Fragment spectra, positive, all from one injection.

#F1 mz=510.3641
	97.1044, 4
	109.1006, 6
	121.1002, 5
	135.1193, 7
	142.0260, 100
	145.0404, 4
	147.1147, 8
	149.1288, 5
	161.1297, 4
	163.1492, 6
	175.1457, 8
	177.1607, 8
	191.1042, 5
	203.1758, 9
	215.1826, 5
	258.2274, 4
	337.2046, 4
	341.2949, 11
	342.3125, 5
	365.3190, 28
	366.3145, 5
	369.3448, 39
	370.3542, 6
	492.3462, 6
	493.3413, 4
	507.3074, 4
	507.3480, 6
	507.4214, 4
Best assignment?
[M+H]+ of C29H52NO4P; a weak lead is CC(C)CCCC(C)C1CCC2C3CC=C4CC(OP(=O)(O)OCCN)CCC4(C)C3CCC12C or something close to it. This scan alone may not settle the call. Estimated probability 0.66. Retention time: 562 s.
Fragment ions: 109.1006 C8H13+; 121.1002 C9H13+; 142.0260 C2H9NO4P+; 342.3125 C24H40N+
Candidates for C29H52NO4P [M+H]+, with the chance of each: 0.35 CC(C)CCCC(C)C1CCC2C3CC=C4CC(OP(=O)(O)OCCN)CCC4(C)C3CCC12C; 0.65 not listed

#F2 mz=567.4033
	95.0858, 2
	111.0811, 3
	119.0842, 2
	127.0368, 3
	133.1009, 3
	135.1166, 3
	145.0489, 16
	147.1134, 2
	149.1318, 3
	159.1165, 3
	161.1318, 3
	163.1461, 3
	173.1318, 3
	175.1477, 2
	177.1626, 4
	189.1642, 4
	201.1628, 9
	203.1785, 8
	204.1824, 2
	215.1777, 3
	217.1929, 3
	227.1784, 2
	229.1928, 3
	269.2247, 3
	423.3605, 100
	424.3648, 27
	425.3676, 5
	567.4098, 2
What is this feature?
Tentative composition C36H55O5+. Class: Prenol lipids. Estimated probability 0.88. Retention time: 561 s.
Fragment ions: 145.0489 C6H9O4+; 189.1642 C14H21+; 201.1628 C15H21+; 203.1785 C15H23+; 423.3605 C30H47O+
Candidates for C36H56O6 [M+H-H2O]+, with the chance of each: 0.14 CC1=C(O)C(=O)CC(OC2CC(C)(C)CC3C4=CCC5C6(C)CCC(O)C(C)(CO)C6CCC5(C)C4(C)CCC23C)O1; 0.86 not listed

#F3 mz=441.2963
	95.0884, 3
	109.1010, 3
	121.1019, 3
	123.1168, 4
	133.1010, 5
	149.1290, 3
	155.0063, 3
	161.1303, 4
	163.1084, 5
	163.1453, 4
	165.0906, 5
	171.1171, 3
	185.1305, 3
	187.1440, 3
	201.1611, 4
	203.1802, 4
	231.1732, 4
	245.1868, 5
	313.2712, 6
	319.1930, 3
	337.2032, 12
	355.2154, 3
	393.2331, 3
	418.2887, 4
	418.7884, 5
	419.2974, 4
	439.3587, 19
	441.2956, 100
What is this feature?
Tentative composition C26H42NaO4+. Class: Steroids and steroid derivatives. Estimated probability 0.69. Retention time: 550 s.
Fragment ions: 109.1010 C8H13+; 121.1019 C9H13+; 123.1168 C9H15+; 133.1010 C10H13+; 163.1084 C9H16NaO+; 165.0906 C10H13O2+; 171.1171 C13H15+; 203.1802 C15H23+; 245.1868 C15H26NaO+; 313.2712 C19H37O3+; 441.2956 C26H42NaO4+ precursor

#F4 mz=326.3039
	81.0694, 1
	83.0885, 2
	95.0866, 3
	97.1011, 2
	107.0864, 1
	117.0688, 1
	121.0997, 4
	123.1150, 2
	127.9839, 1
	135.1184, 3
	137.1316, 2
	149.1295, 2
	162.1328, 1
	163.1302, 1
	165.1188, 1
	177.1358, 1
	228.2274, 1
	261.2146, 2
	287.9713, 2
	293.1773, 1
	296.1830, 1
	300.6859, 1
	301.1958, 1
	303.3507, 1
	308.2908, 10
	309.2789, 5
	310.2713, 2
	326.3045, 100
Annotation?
Composition C20H40NO2+; not identified further. Retention time: 553 s.

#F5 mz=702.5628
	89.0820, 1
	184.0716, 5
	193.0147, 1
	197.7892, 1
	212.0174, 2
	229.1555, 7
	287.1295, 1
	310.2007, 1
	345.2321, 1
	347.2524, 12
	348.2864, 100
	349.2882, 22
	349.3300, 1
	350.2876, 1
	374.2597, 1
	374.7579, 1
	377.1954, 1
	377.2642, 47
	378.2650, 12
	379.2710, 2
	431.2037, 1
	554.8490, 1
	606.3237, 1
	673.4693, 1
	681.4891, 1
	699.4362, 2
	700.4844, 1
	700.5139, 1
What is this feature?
Tentative composition C43H76NO6+. This scan alone may not settle the call. Estimated probability 0.74. Retention time: 559 s.
Fragment ions: 348.2864 C22H38NO2+; 377.2642 C23H37O4+

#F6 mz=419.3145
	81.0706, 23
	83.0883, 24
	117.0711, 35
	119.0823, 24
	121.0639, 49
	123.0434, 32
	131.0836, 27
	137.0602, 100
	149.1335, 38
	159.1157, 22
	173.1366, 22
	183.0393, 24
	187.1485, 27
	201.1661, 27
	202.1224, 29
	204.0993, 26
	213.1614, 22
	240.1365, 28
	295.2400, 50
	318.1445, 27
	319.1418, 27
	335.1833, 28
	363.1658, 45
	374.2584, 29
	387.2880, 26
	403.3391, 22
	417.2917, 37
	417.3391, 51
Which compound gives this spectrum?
Tentative composition C26H43O4+. This scan alone may not settle the call. Retention time: 543 s.

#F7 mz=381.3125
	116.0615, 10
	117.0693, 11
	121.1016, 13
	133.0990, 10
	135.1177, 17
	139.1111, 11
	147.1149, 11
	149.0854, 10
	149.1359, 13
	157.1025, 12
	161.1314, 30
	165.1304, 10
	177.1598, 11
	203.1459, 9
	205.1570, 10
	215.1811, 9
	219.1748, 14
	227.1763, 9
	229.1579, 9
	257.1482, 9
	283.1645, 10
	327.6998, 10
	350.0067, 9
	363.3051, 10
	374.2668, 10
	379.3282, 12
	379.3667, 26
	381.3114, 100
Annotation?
Tentative composition C27H41O+. This scan alone may not settle the call. Retention time: 540 s.

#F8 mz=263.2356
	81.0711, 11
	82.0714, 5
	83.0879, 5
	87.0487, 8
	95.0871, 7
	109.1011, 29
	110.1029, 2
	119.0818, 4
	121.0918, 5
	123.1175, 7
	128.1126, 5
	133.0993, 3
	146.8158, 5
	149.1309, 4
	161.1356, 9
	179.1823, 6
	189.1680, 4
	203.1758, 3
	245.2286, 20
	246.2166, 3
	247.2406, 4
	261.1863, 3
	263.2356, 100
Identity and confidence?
Composition C18H31O+; not identified further. Retention time: 553 s.

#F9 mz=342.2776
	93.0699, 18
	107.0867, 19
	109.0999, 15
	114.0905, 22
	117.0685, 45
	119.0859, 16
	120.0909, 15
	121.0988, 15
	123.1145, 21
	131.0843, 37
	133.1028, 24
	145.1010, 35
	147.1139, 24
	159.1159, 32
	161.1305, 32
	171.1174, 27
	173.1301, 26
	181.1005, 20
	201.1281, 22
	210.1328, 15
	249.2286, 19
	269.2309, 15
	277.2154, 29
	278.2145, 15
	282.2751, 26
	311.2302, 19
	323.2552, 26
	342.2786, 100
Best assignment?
Tentative composition C23H36NO+. This scan alone may not settle the call. Retention time: 558 s.

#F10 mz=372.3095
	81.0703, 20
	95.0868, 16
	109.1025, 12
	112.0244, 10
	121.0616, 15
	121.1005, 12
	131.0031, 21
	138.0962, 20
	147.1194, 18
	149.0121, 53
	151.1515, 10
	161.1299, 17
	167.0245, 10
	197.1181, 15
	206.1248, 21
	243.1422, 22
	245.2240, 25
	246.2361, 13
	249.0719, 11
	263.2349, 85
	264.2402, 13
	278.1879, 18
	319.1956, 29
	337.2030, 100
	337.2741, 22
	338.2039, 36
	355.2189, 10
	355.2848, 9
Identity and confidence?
Tentative composition C21H42NO4+. This scan alone may not settle the call. Some main peaks are unassigned, so the spectrum may be mixed. Retention time: 554 s.

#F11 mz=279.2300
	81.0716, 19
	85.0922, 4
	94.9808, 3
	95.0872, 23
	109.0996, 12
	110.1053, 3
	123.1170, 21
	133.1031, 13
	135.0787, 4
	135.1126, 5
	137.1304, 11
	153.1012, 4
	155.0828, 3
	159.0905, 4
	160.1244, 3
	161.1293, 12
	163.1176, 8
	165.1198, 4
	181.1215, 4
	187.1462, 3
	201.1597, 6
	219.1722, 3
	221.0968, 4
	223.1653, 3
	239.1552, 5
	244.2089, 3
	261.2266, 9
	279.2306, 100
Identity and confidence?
Composition C18H31O2+; not identified further. Retention time: 558 s.

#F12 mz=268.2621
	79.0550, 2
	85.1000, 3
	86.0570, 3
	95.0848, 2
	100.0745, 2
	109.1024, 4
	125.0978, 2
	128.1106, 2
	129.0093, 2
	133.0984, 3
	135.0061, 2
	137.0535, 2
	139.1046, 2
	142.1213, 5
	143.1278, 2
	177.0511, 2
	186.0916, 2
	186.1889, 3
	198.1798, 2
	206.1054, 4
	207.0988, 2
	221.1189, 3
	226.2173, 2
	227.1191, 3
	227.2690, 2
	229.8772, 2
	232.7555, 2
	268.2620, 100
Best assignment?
Tentative composition C17H34NO+. Retention time: 542 s.

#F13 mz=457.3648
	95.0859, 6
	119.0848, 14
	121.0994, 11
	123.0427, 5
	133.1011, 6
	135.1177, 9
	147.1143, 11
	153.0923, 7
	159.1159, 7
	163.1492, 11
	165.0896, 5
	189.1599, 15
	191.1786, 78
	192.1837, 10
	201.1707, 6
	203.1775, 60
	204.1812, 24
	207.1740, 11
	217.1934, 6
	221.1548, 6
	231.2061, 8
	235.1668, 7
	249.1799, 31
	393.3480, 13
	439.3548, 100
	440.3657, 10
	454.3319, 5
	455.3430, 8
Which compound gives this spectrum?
[M+H]+ of C30H48O3; a weak lead is Oleanolic acid, CC1(C)CCC2(C(=O)O)CCC3(C)C(=CCC4C5(C)CCC(O)C(C)(C)C5CCC43C)C2C1 or something close to it. Estimated probability 0.65. Retention time: 556 s.
Fragment ions: 95.0859 C7H11+; 119.0848 C9H11+; 121.0994 C9H13+; 123.0427 C7H7O2+; 133.1011 C10H13+; 135.1177 C10H15+; 159.1159 C12H15+; 165.0896 C10H13O2+; 191.1786 C14H23+; 203.1775 C15H23+; 207.1740 C14H23O+; 217.1934 C16H25+; 235.1668 C15H23O2+; 393.3480 C29H45+ loss of CH2O2 + H2O; 439.3548 C30H47O2+ loss of H2O
Candidates for C30H48O3 [M+H]+, with the chance of each: 0.20 Oleanolic acid, CC1(C)CCC2(C(=O)O)CCC3(C)C(=CCC4C5(C)CCC(O)C(C)(C)C5CCC43C)C2C1; 0.12 Ursolic acid, CC1CCC2(C(=O)O)CCC3(C)C(=CCC4C5(C)CCC(O)C(C)(C)C5CCC43C)C2C1C; 0.07 Katonic acid, CC1(C(=O)O)CCC2(C)CCC3(C)C(=CCC4C5(C)CCC(O)C(C)(C)C5CCC43C)C2C1; 0.05 Ursolic acid (Malol), CC1CC(C(=O)O)C2CCC3(C)C(=CCC4C5(C)CCC(O)C(C)(C)C5CCC43C)C2C1C; 0.05 Oleanolic Acid (Caryophyllin), CC1(C)CC(C(=O)O)C2CCC3(C)C(=CCC4C5(C)CCC(O)C(C)(C)C5CCC43C)C2C1; 0.51 not listed

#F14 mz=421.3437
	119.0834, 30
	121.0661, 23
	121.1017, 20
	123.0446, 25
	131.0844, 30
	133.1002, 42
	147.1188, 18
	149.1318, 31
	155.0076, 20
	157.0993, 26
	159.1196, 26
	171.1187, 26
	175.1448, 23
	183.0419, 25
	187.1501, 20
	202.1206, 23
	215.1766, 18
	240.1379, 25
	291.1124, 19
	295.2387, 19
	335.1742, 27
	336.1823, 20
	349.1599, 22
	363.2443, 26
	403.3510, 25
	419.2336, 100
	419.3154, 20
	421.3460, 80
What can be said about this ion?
Composition C30H45O+; not identified further. This scan alone may not settle the call. Some main peaks are unassigned, so the spectrum may be mixed. Retention time: 542 s.

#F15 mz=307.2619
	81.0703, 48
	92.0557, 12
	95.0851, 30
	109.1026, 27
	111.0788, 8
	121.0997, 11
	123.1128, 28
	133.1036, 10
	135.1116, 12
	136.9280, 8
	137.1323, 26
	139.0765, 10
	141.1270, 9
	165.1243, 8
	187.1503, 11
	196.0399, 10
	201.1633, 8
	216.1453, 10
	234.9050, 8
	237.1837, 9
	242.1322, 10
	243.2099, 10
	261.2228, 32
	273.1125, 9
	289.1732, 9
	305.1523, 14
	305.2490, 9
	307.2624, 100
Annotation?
A weak lead: FA 18:3 ethyl ester, C20H34O2, [M+H]+. Retention time: 560 s.

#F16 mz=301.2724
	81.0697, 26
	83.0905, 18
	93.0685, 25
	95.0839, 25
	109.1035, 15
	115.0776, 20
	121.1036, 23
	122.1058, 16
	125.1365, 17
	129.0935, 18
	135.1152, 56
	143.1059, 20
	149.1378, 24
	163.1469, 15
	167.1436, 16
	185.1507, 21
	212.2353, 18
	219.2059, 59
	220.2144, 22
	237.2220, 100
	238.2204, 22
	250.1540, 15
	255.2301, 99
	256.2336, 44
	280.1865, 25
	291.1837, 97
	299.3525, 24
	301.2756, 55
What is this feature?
Tentative composition C18H37O3+. Some main peaks are unassigned, so the spectrum may be mixed. Retention time: 561 s.

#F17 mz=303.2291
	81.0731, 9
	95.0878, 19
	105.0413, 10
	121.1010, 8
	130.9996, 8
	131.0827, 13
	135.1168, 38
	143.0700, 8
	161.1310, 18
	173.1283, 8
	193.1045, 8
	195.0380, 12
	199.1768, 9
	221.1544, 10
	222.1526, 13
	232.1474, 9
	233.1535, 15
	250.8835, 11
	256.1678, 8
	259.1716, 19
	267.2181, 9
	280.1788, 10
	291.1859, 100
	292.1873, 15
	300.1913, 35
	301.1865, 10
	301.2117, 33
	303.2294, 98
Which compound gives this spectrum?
Composition C20H31O2+; not identified further. This scan alone may not settle the call. Some main peaks are unassigned, so the spectrum may be mixed. Retention time: 556 s.

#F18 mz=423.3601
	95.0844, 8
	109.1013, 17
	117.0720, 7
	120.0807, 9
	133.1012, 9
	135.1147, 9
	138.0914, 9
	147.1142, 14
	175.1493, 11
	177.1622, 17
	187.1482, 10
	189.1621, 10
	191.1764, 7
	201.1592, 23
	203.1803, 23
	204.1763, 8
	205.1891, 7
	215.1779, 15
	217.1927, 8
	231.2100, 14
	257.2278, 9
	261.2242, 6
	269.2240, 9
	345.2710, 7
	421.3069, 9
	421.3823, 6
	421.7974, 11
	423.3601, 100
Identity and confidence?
Low-mass fragments fit 133.1012 C10H13+, 120.0807 C8H10N+, 109.1013 C8H13+. Often a marker: 120.0807 (phenylalanine immonium); isomers are possible. Retention time: 562 s.

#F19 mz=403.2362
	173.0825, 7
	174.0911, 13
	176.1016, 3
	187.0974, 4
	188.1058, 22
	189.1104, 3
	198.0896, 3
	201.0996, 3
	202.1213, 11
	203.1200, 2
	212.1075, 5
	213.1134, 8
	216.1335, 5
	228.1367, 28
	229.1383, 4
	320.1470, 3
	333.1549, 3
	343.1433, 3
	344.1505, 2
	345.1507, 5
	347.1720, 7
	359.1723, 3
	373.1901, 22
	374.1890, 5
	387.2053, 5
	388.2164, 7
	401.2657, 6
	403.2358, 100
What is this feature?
Tentative composition C26H31N2O2+. This scan alone may not settle the call. Estimated probability 0.70. Retention time: 548 s.
Fragment ions: 174.0911 C11H12NO+; 188.1058 C12H14NO+; 198.0896 C13H12NO+; 201.0996 C12H13N2O+; 202.1213 C13H16NO+; 212.1075 C14H14NO+; 228.1367 C15H18NO+; 347.1720 C22H23N2O2+ loss of C4H8; 359.1723 C23H23N2O2+ loss of C3H8; 373.1901 C24H25N2O2+ loss of C2H6; 387.2053 C25H27N2O2+ loss of CH4; 403.2358 C26H31N2O2+ precursor

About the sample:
Species: Mus musculus
Mass spectrometer: maXis
Method: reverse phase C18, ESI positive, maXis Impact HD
Treatment: normal chow diet
Time: 2 months
Extract: ethanol-water (9:1)
Material: feces
Strain: C57Bl/6
Antibiotics: none
Dataset: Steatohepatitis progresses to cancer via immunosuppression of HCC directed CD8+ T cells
